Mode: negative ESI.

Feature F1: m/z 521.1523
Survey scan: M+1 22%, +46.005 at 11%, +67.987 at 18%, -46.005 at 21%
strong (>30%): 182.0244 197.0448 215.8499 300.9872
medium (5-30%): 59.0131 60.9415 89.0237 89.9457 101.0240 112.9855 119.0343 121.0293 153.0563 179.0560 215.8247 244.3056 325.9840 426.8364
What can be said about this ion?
The ion is C21H29O15-. Observed at 4.9 min. Energy setting: 40.

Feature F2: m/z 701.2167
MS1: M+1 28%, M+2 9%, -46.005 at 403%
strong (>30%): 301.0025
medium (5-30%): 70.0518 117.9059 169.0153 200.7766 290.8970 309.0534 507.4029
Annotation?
Best ion formula, uncertain: C27H41O21-. Another ion of the same compound would help confirm this. Observed at 5.0 min. Energy setting: 40.

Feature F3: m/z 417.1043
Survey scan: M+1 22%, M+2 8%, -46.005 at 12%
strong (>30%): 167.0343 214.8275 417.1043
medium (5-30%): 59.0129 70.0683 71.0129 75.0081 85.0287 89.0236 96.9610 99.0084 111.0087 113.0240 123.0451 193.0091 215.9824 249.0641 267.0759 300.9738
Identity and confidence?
No confident match or formula. Observed at 5.0 min. Energy setting: 40.

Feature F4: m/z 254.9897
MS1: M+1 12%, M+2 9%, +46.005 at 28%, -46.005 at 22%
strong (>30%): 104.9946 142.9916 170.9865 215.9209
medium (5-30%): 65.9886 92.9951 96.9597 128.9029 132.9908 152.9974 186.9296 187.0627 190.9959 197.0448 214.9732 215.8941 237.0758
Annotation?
Best ion formula, uncertain: C6H2F7O3-. A better scan would help confirm this. (p = 0.84). Observed at 4.9 min. Energy setting: 40.
Annotated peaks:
  152.9974 C2H2F5O2- (loss of C4F2O)
  142.9916 C4F5- (loss of C2H2F2O3)
  104.9946 C4F3- (loss of C2H2F4O3)
  92.9951 C3F3- (loss of C3H2F4O3)

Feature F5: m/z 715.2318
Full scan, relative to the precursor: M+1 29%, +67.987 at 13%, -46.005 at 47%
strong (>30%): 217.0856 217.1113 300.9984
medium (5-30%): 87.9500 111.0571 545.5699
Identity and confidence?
Best ion formula, uncertain: C28H43O21-. Another ion of the same compound would help confirm this. Observed at 4.9 min. Energy setting: 40.

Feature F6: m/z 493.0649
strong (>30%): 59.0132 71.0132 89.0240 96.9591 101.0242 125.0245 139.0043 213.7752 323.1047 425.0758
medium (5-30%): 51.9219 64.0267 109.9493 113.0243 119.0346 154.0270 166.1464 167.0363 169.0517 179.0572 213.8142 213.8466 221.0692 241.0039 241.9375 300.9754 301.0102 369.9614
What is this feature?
Unknown. The spectrum may be mixed. Observed at 4.9 min. Energy setting: 40.

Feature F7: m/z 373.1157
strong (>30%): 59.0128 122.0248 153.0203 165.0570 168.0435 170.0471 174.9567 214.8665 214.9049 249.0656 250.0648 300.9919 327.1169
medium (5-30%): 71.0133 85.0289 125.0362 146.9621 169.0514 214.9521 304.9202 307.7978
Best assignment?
Unknown. The spectrum may be mixed. Observed at 4.9 min. Energy setting: 40.

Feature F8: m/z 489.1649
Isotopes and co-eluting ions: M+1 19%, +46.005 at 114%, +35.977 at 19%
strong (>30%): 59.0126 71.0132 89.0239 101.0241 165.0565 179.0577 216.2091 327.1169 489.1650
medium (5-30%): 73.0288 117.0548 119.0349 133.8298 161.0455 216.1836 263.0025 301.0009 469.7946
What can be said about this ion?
No confident match or formula. Observed at 5.0 min. Energy setting: 40.

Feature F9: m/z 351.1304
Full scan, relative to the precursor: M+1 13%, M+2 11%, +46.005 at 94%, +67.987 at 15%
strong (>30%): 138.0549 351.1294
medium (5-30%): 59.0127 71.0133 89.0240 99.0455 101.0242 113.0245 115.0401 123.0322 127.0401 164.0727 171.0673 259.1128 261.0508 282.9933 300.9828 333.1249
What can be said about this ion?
Unknown. Observed at 4.9 min. Energy setting: 40.

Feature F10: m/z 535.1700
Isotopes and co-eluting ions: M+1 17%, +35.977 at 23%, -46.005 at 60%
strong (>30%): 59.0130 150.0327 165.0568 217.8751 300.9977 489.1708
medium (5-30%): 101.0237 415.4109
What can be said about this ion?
Not annotated. Observed at 4.9 min. Energy setting: 40.

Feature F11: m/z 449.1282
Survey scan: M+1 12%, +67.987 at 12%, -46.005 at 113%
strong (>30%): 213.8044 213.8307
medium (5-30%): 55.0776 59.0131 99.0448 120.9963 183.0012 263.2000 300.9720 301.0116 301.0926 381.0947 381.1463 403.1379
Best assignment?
Best ion formula, uncertain: C16H24F3O11-. Another ion of the same compound would help confirm this. Much of the strong signal is not assigned to this ion. Observed at 5.0 min. Energy setting: 40.

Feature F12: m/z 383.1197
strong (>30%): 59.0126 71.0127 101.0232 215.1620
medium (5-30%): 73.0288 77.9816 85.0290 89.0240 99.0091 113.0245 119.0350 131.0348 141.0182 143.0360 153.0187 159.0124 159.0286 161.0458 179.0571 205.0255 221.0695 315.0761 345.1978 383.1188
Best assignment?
The ion is C14H23O12-. Likely class: Organooxygen compounds. (p = 0.99) The spectrum may be mixed. Observed at 4.9 min. Energy setting: 40.
Annotated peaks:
  383.1188 C14H23O12- (precursor)
  159.0286 C6H7O5-
  153.0187 C7H5O4-
  141.0182 C6H5O4-
  131.0348 C5H7O4-
  119.0350 C4H7O4-
  113.0245 C5H5O3-
  101.0232 C4H5O3-
  89.0240 C3H5O3-
  85.0290 C4H5O2-
  73.0288 C3H5O2-
  71.0127 C3H3O2-
  59.0126 C2H3O2-

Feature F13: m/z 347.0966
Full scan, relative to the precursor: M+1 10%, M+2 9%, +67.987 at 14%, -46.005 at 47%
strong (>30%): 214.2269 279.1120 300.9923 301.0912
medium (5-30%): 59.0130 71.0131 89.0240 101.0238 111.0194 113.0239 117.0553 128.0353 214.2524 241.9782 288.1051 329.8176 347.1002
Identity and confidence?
Best ion formula, uncertain: C12H20NaO10-. Another ion of the same compound would help confirm this. Much of the strong signal is not assigned to this ion. Observed at 4.9 min. Energy setting: 40.

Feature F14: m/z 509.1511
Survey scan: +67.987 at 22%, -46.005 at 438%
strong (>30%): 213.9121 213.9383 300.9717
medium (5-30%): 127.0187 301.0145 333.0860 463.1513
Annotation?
Best ion formula, uncertain: C20H29O15-. Another ion of the same compound would help confirm this. Much of the strong signal is not assigned to this ion. Observed at 4.9 min. Energy setting: 40.

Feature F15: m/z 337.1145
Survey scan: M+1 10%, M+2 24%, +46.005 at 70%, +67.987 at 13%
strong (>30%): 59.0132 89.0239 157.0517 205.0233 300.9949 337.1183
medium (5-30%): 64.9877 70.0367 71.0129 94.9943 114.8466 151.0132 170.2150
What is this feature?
No confident match or formula. Observed at 4.9 min. Energy setting: 40.

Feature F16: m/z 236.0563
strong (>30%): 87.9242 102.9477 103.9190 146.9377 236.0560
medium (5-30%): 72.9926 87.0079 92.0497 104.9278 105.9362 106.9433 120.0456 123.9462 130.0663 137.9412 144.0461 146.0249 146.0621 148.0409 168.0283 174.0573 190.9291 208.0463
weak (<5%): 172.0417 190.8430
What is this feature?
Unassigned. The spectrum may be mixed. Observed at 4.9 min. Energy setting: 40.

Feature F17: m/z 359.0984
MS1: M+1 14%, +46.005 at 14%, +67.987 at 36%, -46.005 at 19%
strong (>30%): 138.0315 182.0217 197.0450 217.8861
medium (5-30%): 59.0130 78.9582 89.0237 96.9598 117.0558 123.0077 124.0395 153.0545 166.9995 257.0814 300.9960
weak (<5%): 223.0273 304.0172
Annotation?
The ion is C15H19O10-. A better scan would help confirm this. (p = 0.98). Observed at 4.9 min. Energy setting: 40.
Annotated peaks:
  197.0450 C9H9O5- (loss of C6H10O5)
  182.0217 C8H6O5-•
  153.0545 C8H9O3-
  138.0315 C7H6O3-•
  117.0558 C5H9O3-
  89.0237 C3H5O3-
  59.0130 C2H3O2-

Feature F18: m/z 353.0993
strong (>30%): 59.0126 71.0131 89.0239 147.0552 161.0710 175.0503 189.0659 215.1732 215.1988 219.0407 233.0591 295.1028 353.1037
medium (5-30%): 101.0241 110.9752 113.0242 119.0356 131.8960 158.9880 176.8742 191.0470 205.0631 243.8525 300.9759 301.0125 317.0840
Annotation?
Not annotated. The spectrum may be mixed. Observed at 4.9 min. Energy setting: 40.

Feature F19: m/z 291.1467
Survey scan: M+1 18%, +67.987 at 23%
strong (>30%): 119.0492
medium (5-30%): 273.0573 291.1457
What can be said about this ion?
Tentative formulas, best first: C14H19N4O3-, score 0.29. Observed at 5.0 min. Energy setting: 40.

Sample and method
Organism: Triticum aestivum
Instrument: Thermo Q Exactive HF-X Orbitrap
Strain: Zhengmai 7698
Material: grain
Extract: 80% methanol
Method: negative polarity, C18
This injection: chromatography: Reversed phase; Thermo Hypersil GOLD C18 (100 x 2.1mm, 1.9um); cultivar: ZM7698
Study: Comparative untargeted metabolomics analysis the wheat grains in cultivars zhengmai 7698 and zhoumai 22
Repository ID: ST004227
